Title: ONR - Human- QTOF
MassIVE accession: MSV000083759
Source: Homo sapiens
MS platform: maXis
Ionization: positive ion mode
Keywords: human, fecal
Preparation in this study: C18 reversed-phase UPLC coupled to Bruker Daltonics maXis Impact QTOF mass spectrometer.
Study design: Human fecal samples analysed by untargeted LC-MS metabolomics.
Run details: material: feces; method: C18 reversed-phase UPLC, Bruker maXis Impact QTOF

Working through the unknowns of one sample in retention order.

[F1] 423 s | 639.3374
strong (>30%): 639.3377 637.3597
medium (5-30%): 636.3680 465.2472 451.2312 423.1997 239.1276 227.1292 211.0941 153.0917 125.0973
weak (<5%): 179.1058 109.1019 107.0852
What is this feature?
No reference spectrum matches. No confident formula. Low-mass fragments fit 153.0917 C9H13O2+, 109.1019 C8H13+, 107.0852 C8H11+.

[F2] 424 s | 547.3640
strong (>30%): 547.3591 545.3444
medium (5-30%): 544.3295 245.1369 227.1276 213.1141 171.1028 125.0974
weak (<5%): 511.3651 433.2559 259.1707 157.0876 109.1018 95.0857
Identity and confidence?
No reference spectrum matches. No confident formula. Low-mass fragments fit 109.1018 C8H13+, 95.0857 C7H11+.

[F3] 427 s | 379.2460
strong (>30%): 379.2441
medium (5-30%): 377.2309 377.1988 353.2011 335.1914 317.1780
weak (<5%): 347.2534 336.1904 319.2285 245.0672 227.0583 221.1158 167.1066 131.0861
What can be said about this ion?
Tentative composition C20H36NaO5+.

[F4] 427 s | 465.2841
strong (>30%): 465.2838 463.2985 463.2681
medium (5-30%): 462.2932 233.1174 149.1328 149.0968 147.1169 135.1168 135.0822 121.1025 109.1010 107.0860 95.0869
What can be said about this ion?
Tentative composition C26H41O7+.

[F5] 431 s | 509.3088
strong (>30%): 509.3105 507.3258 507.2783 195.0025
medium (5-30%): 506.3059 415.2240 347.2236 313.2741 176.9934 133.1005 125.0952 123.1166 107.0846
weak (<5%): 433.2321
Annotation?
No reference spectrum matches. No confident formula. Low-mass fragments fit 123.1166 C9H15+.

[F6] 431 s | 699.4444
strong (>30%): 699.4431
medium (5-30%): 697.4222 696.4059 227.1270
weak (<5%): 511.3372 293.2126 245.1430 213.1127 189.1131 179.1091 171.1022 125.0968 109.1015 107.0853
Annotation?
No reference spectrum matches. No confident formula. Low-mass fragments fit 171.1022 C9H15O3+, 125.0968 C8H13O+, 107.0853 C8H11+.

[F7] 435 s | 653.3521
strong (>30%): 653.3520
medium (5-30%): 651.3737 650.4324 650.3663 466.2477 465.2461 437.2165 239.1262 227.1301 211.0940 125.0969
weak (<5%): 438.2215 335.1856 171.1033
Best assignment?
Tentative composition C32H54NaO12+. This ion alone may not settle the call.

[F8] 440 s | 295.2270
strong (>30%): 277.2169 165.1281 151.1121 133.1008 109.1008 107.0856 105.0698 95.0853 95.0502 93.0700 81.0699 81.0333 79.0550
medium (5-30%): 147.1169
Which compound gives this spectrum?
A weak lead: FA 18:3;O, C18H30O3, [M+H]+. Estimated probability 0.52.

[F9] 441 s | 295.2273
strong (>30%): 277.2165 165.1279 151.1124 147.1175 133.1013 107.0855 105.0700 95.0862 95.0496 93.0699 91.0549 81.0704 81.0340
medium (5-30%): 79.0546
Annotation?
A weak lead: FA 18:3;O, C18H30O3, [M+H]+. Estimated probability 0.52.

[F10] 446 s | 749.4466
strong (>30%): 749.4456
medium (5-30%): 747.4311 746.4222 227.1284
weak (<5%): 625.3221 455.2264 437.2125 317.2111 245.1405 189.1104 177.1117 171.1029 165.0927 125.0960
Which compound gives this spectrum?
Tentative composition C41H65O12+. This scan alone may not settle the call.

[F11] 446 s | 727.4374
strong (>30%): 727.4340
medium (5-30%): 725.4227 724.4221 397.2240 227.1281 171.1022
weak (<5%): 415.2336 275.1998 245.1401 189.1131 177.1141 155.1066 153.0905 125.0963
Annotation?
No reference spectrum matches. No confident formula. Low-mass fragments fit 171.1022 C9H15O3+, 125.0963 C8H13O+.

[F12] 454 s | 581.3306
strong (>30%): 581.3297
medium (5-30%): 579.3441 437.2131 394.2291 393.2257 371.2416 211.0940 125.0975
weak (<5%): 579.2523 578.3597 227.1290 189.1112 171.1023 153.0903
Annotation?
Tentative composition C29H50NaO10+.

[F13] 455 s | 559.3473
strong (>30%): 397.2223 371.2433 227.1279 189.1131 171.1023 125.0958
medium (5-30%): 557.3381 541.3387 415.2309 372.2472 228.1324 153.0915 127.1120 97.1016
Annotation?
Tentative composition C29H51O10+.

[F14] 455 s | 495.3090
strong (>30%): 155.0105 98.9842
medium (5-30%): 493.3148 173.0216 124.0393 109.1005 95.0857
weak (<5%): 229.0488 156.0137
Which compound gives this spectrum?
Likely formula C24H47O8P ([M+H]+, ion C24H48O8P+). Class: Glycerophospholipids. Estimated probability 0.95.

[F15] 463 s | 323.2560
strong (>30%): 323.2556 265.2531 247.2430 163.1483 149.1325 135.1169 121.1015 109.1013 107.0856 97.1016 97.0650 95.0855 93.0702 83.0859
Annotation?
Tentative composition C18H36NaO3+. Estimated probability 0.75.
Ranked candidates for C18H36O3 [M+Na]+: 24% 18-hydroxyoctadecanoic acid, O=C(O)CCCCCCCCCCCCCCCCCO; 11% 10(S)-Hydroxyoctadecanoic acid, CCCCCCCCC(O)CCCCCCCCC(=O)O; 4% 9-hydroxy-octadecanoate, CCCCCCCCCC(O)CCCCCCCC(=O)O; 4% 11-Hydroxystearic acid, CCCCCCCC(O)CCCCCCCCCC(=O)O; 57% not listed

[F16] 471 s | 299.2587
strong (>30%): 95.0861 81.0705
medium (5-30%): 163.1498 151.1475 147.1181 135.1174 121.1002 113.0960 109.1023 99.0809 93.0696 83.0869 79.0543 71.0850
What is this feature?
A weak lead: MG 15:0, C18H36O4, [M+H-H2O]+. Estimated probability 0.52.

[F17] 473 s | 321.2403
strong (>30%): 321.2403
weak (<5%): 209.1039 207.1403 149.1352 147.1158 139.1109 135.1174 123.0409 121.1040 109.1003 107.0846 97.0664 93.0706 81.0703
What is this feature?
The ion is C18H34NaO3+. This ion alone may not settle the call.

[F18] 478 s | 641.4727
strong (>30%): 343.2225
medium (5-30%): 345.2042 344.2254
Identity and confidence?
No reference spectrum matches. Candidate ion formulas, none certain: C35H65N2O8+ (score 0.11, explains 87%).

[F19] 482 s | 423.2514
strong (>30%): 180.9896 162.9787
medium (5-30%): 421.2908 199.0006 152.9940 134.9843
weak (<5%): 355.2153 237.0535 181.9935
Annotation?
[M+H]+ of C20H39O7P; best candidate, uncertain: dibutyl 2-dibutoxyphosphorylbutanedioate, CCCCOC(=O)CC(C(=O)OCCCC)P(=O)(OCCCC)OCCCC. This ion alone may not settle the call. Estimated probability 0.62.

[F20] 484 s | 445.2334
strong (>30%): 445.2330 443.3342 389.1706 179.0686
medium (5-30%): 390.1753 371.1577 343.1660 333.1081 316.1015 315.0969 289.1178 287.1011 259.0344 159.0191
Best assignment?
Tentative composition C20H39NaO7P+. Estimated probability 0.90.

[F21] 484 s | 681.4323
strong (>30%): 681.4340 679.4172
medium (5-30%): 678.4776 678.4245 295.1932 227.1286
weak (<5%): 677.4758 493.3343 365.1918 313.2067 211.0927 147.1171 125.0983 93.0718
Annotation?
Tentative composition C39H62NaO8+. This scan alone may not settle the call.

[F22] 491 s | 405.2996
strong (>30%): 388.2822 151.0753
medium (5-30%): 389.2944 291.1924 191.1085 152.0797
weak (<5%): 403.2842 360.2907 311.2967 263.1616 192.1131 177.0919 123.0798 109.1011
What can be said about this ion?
[M+H]+ of C25H40O4; a weak lead is 11'-Carboxy-gamma-chromanol, Cc1c(O)cc2c(c1C)OC(C)(CCCC(C)CCCC(C)CCC(=O)O)CC2 or something close to it. This scan alone may not settle the call. Estimated probability 0.63.
Ranked candidates for C25H40O4 [M+H]+: 63% 11'-Carboxy-gamma-chromanol, Cc1c(O)cc2c(c1C)OC(C)(CCCC(C)CCCC(C)CCC(=O)O)CC2; 37% not listed

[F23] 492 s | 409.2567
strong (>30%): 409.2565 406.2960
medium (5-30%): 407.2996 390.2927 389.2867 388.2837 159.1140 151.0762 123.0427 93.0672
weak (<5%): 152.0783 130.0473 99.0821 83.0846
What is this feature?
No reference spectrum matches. No confident formula. Low-mass fragments fit 151.0762 C9H11O2+.

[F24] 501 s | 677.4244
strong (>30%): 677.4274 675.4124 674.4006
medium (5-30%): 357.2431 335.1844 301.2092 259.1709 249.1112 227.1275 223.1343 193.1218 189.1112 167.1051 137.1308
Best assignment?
Tentative composition C36H62NaO10+.

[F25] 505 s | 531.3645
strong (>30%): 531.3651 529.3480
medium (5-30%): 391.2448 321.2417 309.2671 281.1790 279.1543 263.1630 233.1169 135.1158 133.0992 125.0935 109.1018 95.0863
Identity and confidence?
Tentative composition C30H52NaO6+. This scan alone may not settle the call.

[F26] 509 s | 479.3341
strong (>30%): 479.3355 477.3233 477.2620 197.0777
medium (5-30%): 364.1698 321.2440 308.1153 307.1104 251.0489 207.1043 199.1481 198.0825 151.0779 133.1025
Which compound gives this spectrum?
Tentative composition C26H48NaO6+.

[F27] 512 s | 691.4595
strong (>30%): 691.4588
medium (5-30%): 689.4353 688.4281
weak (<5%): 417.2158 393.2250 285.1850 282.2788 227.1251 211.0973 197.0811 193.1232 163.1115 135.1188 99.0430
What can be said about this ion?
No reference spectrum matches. No confident formula.

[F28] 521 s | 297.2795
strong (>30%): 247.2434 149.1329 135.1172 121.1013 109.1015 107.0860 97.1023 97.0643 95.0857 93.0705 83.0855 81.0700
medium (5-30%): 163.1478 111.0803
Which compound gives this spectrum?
Likely formula C19H36O2 ([M+H]+, ion C19H37O2+). Class: Fatty Acyls. Estimated probability 0.83.

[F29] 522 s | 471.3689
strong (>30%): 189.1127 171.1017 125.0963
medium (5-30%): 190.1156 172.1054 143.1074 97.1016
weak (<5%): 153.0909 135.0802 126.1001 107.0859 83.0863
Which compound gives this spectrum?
Tentative composition C27H51O6+. Class: Fatty Acyls. Estimated probability 0.84.
